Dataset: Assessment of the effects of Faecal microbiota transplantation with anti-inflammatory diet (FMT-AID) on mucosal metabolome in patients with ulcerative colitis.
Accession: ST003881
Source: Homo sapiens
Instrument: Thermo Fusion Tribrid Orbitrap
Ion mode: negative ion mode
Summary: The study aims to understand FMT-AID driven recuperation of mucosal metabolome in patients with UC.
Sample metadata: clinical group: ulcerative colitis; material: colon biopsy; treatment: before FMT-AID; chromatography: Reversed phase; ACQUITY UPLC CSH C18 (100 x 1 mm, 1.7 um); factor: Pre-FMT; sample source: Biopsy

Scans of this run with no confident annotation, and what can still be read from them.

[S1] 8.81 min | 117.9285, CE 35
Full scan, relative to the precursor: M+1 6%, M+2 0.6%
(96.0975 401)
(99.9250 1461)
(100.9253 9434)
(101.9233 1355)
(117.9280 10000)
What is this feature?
Reads as inorganic or metal-containing ion. This scan alone may not settle the call. Estimated probability 0.78.

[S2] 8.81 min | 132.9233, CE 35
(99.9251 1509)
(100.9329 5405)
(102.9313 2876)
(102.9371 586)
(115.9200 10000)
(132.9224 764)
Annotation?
Reads as inorganic or metal-containing ion. Estimated probability 0.80.

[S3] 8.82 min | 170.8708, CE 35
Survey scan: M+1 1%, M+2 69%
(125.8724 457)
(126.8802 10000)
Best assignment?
Reads as inorganic or metal-containing ion. This scan alone may not settle the call. Estimated probability 0.78.

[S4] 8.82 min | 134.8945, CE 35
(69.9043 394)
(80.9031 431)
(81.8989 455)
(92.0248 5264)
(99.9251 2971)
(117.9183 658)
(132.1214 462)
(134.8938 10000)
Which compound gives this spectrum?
Reads as inorganic or metal-containing ion. This scan alone may not settle the call. Estimated probability 0.78. The spectrum may be mixed.

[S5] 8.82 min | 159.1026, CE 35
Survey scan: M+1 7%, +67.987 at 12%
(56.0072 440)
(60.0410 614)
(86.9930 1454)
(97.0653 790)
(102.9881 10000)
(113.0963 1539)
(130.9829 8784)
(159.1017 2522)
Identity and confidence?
Tentative composition C8H15O3-. Some main peaks are unassigned, so the spectrum may be mixed.

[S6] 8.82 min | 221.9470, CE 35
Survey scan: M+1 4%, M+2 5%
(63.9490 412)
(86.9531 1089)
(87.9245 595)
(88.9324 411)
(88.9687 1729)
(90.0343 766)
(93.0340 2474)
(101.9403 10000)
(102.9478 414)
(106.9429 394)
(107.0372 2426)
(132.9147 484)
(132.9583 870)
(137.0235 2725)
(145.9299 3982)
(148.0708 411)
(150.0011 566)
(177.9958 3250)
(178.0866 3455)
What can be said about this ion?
Reads as iron adduct ion (FeC4H6O7-). Estimated probability 0.80.

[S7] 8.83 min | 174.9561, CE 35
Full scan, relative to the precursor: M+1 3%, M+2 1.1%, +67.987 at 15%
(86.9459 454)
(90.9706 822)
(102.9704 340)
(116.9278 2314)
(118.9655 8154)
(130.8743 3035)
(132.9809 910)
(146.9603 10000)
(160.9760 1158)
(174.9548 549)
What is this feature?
Reads as calcium adduct ion (CaC3H3O6-). Estimated probability 0.89.

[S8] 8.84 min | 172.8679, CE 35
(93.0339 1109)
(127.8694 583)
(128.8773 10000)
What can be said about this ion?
Reads as inorganic or metal-containing ion. Estimated probability 0.80.

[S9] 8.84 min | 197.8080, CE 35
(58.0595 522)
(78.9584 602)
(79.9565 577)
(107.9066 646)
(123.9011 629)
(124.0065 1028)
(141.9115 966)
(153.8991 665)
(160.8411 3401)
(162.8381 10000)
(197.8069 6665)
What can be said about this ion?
Reads as inorganic or metal-containing ion. This scan alone may not settle the call. Estimated probability 0.77. The spectrum may be mixed.

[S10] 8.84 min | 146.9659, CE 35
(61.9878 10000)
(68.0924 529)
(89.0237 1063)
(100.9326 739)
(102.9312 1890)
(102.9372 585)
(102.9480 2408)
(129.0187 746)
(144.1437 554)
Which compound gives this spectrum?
No confident match or formula. The spectrum may be mixed.

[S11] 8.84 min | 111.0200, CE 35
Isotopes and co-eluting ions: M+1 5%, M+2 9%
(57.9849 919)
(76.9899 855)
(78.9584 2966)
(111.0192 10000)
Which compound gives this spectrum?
Tentative composition C4H3N2O2-.

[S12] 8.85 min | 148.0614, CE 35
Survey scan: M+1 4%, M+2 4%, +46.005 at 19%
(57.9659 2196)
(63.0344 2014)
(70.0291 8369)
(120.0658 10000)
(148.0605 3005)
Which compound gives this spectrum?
C5H10NO4-; most likely C5H11NO4 as [M-H]-. No structure assigned. This scan alone may not settle the call. Estimated probability 0.71.
Candidates for C5H11NO4 [M-H]-, with the chance of each: N-[1,3-dihydroxy-2-(hydroxymethyl)propan-2-yl]formamide, O=CNC(CO)(CO)CO, p=0.31; N-(2,3,4-trihydroxybutyl)formamide, O=CNCC(O)C(O)CO, p=0.03; not listed, p=0.66
Peak assignments: 70.0291: C3H4NO- (C2H6O3 lost); 120.0658: C4H10NO3- (CO lost); 148.0605: precursor

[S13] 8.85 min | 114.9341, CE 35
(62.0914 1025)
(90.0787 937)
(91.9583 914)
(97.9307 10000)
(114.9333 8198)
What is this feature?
Reads as inorganic or metal-containing ion. Estimated probability 0.65.

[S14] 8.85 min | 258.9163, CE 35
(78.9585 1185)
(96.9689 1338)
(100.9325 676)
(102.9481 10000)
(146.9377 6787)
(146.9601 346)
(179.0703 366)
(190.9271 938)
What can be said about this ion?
Reads as inorganic or metal-containing ion. Estimated probability 0.80. The spectrum may be mixed.

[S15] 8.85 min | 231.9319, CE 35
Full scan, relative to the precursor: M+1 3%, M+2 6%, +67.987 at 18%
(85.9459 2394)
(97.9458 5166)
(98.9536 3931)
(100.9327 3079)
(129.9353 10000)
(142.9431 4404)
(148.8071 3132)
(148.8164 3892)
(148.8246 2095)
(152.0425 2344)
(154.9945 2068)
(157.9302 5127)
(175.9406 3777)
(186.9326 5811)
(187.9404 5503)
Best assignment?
Reads as inorganic or metal-containing ion. Estimated probability 0.80.

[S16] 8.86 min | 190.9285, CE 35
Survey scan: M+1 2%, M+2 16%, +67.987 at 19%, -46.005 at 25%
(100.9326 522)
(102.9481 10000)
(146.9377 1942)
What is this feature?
Reads as inorganic or metal-containing ion. Estimated probability 0.80.

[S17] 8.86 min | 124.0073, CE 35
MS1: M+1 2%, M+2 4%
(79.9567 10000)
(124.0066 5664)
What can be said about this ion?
[M-H]- of C2H7NO3S; probably Taurine, NCCS(=O)(=O)O or a near isomer. Estimated probability 0.89.
Candidates for C2H7NO3S [M-H]-, with the chance of each: Taurine, NCCS(=O)(=O)O, p=0.46; not listed, p=0.54

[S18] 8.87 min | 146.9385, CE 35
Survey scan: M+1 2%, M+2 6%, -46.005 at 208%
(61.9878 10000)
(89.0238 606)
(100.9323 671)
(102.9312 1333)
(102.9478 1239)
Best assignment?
Losses from the precursor: CO2 to 102.9478.

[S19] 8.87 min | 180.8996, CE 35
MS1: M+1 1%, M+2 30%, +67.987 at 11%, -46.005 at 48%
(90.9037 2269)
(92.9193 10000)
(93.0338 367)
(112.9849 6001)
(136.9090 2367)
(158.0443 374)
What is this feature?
Reads as inorganic or metal-containing ion. Estimated probability 0.80.
